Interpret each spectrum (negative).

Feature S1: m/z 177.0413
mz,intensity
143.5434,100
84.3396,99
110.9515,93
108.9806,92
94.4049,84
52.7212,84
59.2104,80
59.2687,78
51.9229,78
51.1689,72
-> Ion formula probably C7H5N4O2-. Some main peaks are unassigned, so the spectrum may be mixed. Elutes at 839 s. CE 53.

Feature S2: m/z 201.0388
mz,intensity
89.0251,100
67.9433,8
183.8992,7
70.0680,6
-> Ion formula probably C7H6N4NaO2-. This ion alone may not settle the call. Confidence 0.82. Elutes at 846 s. CE 53.

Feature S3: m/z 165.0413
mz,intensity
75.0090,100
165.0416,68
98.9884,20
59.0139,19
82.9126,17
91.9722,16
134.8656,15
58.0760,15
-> No annotation. Elutes at 845 s. CE 53.

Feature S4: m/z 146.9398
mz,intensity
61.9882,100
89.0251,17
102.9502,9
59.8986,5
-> Reads as inorganic or metal-containing ion. A better scan would help confirm this. Confidence 0.78. The spectrum may be mixed. Elutes at 826 s. CE 53.

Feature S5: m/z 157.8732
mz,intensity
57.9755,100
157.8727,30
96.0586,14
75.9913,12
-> Reads as inorganic or metal-containing ion. A better scan would help confirm this. Confidence 0.78. Elutes at 843 s. CE 53.

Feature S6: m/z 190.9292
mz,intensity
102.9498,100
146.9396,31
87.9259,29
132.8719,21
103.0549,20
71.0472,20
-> Reads as inorganic or metal-containing ion. A better scan would help confirm this. Confidence 0.78. Elutes at 842 s. CE 53.

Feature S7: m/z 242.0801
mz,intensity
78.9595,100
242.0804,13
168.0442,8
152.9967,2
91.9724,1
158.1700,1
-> Ion C7H17NO6P-, likely [M-H]- of C7H18NO6P; structure open. Confidence 0.82. Elutes at 829 s. CE 53.
Annotated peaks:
242.0804 C7H17NO6P- precursor
168.0442 C4H11NO4P- (loss of C3H6O2)
78.9595 O3P- (loss of C7H17NO3)

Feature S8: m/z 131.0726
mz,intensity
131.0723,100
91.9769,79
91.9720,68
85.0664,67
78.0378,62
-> Ion formula probably C6H11O3-. Some main peaks are unassigned, so the spectrum may be mixed. The spectrum may be mixed. Elutes at 839 s. CE 53.

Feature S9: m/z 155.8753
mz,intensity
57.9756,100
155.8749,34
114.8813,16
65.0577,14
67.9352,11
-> Reads as inorganic or metal-containing ion. Confidence 0.65. Elutes at 826 s. CE 53.

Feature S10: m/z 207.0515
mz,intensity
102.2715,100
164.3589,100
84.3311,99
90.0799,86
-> Ion formula probably C7H11O7-. A better scan would help confirm this. Some main peaks are unassigned, so the spectrum may be mixed. Elutes at 829 s. CE 53.

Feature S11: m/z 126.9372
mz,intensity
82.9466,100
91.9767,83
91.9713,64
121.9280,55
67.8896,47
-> Reads as inorganic or metal-containing ion. Confidence 0.65. Elutes at 832 s. CE 53.

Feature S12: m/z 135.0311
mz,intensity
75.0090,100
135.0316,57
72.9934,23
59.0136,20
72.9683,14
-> Ion formula probably C5H3N4O-. This ion alone may not settle the call. Elutes at 845 s. CE 53.

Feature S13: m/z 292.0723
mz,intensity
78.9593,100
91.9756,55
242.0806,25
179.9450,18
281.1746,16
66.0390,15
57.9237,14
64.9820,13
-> Ion formula probably C8H20ClNO6P-. Elutes at 836 s. CE 53.

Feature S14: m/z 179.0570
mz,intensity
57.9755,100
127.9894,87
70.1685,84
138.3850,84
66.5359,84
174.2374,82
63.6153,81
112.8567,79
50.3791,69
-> Ion formula probably C7H7N4O2-. A better scan would help confirm this. Some main peaks are unassigned, so the spectrum may be mixed. Elutes at 846 s. CE 53.

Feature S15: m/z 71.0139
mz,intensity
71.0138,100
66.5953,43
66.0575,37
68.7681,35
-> Ion formula probably C3H3O2-. May be an in-source fragment. Some main peaks are unassigned, so the spectrum may be mixed. Elutes at 826 s. CE 53.

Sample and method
Source: Rattus norvegicus
Instrument: Thermo Q Exactive Orbitrap
Time: 3 weeks treatment
Health: control (group housed)
Treatment: vehicle (saline)
Material: serum
Run details: group: Control; chromatography: HILIC; SeQuant ZIC-HILIC (150 x 2.1mm,5um)
Data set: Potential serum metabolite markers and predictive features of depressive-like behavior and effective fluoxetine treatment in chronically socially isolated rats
